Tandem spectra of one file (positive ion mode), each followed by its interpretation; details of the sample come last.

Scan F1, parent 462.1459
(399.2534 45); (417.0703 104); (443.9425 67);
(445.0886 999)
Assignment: Likely siloxane background ion. This scan alone may not settle the call. Elutes at 9.9 min.

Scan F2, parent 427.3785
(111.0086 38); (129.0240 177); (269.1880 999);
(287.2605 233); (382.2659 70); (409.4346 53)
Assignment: Ion formula C26H51O4+; adduct and structure open. This scan alone may not settle the call. Much of the strong signal is not assigned to this ion. Elutes at 9.8 min.

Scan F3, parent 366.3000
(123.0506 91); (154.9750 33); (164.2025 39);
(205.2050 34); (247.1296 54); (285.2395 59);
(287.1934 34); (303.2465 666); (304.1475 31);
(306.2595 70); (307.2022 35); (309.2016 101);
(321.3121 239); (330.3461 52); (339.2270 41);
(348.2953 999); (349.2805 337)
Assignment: Ion formula probably C22H40NO3+. Much of the strong signal is not assigned to this ion. Elutes at 9.4 min.

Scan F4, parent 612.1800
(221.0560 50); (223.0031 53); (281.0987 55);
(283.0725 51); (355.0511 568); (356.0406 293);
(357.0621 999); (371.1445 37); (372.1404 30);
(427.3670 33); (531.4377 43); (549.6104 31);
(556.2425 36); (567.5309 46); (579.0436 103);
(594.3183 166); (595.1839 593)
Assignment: Likely siloxane background ion. This scan alone may not settle the call. Elutes at 10.0 min.

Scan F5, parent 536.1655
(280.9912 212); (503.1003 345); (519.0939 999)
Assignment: Likely siloxane background ion. This scan alone may not settle the call. Elutes at 9.8 min.

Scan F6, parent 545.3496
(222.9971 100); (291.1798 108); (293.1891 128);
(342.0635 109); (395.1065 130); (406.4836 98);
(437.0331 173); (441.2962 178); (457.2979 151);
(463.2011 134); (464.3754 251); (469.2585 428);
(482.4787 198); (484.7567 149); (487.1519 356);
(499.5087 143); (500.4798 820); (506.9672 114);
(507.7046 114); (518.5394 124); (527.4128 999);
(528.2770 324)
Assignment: Ion formula probably C31H50N2O4P+. This ion alone may not settle the call. Much of the strong signal is not assigned to this ion. Elutes at 10.1 min.

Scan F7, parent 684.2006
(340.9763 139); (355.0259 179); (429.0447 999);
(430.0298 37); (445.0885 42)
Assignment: Likely siloxane background ion. This scan alone may not settle the call. Elutes at 9.3 min.

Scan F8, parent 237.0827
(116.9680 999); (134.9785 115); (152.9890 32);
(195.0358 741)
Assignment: Likely calcium adduct ion: CaC8H21O3S+. Elutes at 9.6 min.

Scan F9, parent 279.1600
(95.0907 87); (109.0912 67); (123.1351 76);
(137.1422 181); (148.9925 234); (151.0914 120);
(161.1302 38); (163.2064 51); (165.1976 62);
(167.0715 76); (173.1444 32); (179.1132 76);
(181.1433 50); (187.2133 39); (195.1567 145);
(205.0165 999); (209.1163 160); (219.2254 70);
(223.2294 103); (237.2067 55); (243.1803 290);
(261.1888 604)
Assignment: Ion formula C16H23O4+; adduct and structure open. This scan alone may not settle the call. Much of the strong signal is not assigned to this ion. Elutes at 9.0 min.

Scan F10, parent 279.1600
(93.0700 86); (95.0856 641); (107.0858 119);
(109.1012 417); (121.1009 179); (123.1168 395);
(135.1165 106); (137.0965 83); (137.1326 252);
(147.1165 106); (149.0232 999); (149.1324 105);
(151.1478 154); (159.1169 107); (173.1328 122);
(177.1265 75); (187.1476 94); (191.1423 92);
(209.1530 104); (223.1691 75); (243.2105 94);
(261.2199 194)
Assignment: Likely formula C16H22O4 ([M+H]+, ion C16H23O4+). Class: Benzene and substituted derivatives. Elutes at 10.1 min.
Chance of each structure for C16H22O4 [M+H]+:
  Dibutyl phthalate, CCCCOC(=O)c1ccccc1C(=O)OCCCC (30%)
  Diisobutyl phthalate, CC(C)COC(=O)c1ccccc1C(=O)OCC(C)C (10%)
  MEHP, CCCCC(CC)COC(=O)c1ccccc1C(=O)O (4%)
  none of these (56%)
Peaks:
  223.1691 = C14H23O2+ (loss of C2O2)
  209.1530 = C13H21O2+ (loss of C3H2O2)
  191.1423 = C13H19O+ (loss of C3H4O3)
  187.1476 = C14H19+ (loss of C2H4O4)
  177.1265 = C12H17O+
  173.1328 = C13H17+
  159.1169 = C12H15+
  151.1478 = C11H19+
  149.1324 = C11H17+
  149.0232 = C8H5O3+
  147.1165 = C11H15+
  137.1326 = C10H17+
  137.0965 = C9H13O+
  135.1165 = C10H15+
  123.1168 = C9H15+
  121.1009 = C9H13+
  109.1012 = C8H13+
  107.0858 = C8H11+
  95.0856 = C7H11+
  93.0700 = C7H9+

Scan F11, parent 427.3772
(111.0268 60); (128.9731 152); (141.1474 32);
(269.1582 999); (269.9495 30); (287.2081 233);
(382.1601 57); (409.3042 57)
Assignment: Ion formula C26H51O4+; adduct and structure open. This scan alone may not settle the call. Much of the strong signal is not assigned to this ion. Elutes at 8.8 min.

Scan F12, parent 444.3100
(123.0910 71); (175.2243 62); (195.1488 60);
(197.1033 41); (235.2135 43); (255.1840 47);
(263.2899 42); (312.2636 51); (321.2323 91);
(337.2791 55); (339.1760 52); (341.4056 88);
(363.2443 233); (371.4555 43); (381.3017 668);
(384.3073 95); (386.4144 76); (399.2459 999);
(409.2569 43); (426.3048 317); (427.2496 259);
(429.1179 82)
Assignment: Ion formula probably C27H42NO4+. Much of the strong signal is not assigned to this ion. Elutes at 8.8 min.

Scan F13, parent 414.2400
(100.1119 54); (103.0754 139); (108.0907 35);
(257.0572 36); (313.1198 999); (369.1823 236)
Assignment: Losses from the precursor: C2H7N to 369.1823. By mass alone: 103.0754 C5H11O2+, 100.1119 C6H14N+. Formula: undetermined. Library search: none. Elutes at 9.7 min.

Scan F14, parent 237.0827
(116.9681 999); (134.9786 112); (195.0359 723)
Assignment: Likely calcium adduct ion: CaC8H21O3S+. Elutes at 8.6 min.

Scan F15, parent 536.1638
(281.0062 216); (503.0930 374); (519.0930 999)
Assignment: Likely siloxane background ion. This scan alone may not settle the call. Elutes at 8.7 min.

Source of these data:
Organism: Mus musculus
Acquired on: LTQ Orbitrap Velos
Preparation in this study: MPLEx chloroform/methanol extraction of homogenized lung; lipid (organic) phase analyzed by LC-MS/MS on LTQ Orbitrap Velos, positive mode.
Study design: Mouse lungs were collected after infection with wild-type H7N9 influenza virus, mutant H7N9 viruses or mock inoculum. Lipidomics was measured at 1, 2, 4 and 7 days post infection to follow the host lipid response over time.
Time: 4 days
Material: lung
Method: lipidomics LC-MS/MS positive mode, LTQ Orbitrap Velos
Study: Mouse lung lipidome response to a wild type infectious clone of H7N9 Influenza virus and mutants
Tags: omics, lipidomics, H7N9
